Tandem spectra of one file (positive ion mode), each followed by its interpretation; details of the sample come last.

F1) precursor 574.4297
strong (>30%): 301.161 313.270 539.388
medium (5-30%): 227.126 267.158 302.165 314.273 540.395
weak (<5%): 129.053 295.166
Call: Tentative composition C31H60NO8+. Retention time: 769 s.
Annotated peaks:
- 539.388: C31H55O7+ loss of H2O + NH3
- 313.270: C19H37O3+
- 295.166: C20H23O2+
- 267.158: C15H23O4+
- 227.126: C12H19O4+
- 129.053: C6H9O3+

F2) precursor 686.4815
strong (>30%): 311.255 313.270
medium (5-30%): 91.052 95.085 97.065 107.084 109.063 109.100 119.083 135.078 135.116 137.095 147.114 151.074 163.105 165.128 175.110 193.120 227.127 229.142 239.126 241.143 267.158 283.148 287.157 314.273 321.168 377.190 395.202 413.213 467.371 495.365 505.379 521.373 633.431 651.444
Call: Tentative composition C37H68NO10+. Another ion of the same compound would help confirm this. Estimated probability 0.81. Retention time: 776 s.
Annotated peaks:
- 651.444: C37H63O9+ loss of H2O + NH3
- 633.431: C37H61O8+ loss of 2 H2O + NH3
- 521.373: C27H53O9+
- 495.365: C29H51O6+
- 467.371: C28H51O5+
- 413.213: C21H33O8+
- 321.168: C18H25O5+
- 313.270: C19H37O3+
- 311.255: C19H35O3+
- 283.148: C22H19+
- 267.158: C15H23O4+
- 241.143: C13H21O4+
- 239.126: C13H19O4+
- 229.142: C12H21O4+
- 227.127: C12H19O4+
- 193.120: C12H17O2+
- 175.110: C12H15O+
- 165.128: C11H17O+
- 151.074: C9H11O2+
- 137.095: C9H13O+
- 135.116: C10H15+
- 109.100: C8H13+
- 109.063: C7H9O+
- 107.084: C8H11+
- 97.065: C6H9O+
- 95.085: C7H11+
- 91.052: C7H7+

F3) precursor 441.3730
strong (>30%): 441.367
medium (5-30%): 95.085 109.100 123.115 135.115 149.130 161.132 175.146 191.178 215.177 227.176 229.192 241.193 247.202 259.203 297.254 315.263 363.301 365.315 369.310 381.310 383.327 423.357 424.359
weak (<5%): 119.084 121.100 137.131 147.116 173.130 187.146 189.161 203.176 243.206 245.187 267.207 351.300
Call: C30H49O2+; most likely C30H48O2 as [M+H]+. No structure assigned. A better scan would help confirm this. Estimated probability 0.83. Retention time: 778 s.
Annotated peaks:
- 441.367: C30H49O2+ precursor
- 423.357: C30H47O+ loss of H2O
- 383.327: C27H43O+ loss of C3H6O
- 381.310: C27H41O+ loss of C3H8O
- 369.310: C26H41O+ loss of C4H8O
- 363.301: C27H39+ loss of C3H10O2
- 351.300: C26H39+ loss of C4H10O2
- 297.254: C22H33+
- 259.203: C18H27O+
- 245.187: C17H25O+
- 241.193: C18H25+
- 229.192: C17H25+
- 227.176: C17H23+
- 215.177: C16H23+
- 191.178: C14H23+
- 187.146: C14H19+
- 175.146: C13H19+
- 173.130: C13H17+
- 161.132: C12H17+
- 149.130: C11H17+
- 147.116: C11H15+
- 137.131: C10H17+
- 135.115: C10H15+
- 123.115: C9H15+
- 119.084: C9H11+
- 109.100: C8H13+
- 95.085: C7H11+
Possible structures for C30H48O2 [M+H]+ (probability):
- Soyaspongenol C, CC1(C)C=CC2(C)CCC3(C)C(=CCC4C5(C)CCC(O)C(C)(CO)C5CCC43C)C2C1: 0.04
- 11-oxo-beta-amyrin, CC1(C)CCC2(C)CCC3(C)C(=CC(=O)C4C5(C)CCC(O)C(C)(C)C5CCC43C)C2C1: 0.04
- Betulinaldehyde, C=C(C)C1CCC2(C=O)CCC3(C)C(CCC4C5(C)CCC(O)C(C)(C)C5CCC43C)C12: 0.03
- something else: 0.89

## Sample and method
Species: Euphorbia cyparissias
Acquired on: Maxis II q-TOF
Study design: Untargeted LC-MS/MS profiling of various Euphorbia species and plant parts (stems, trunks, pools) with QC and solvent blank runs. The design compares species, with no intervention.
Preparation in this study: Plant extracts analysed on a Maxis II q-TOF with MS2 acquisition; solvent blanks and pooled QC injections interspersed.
Project: Various plant parts
Accession: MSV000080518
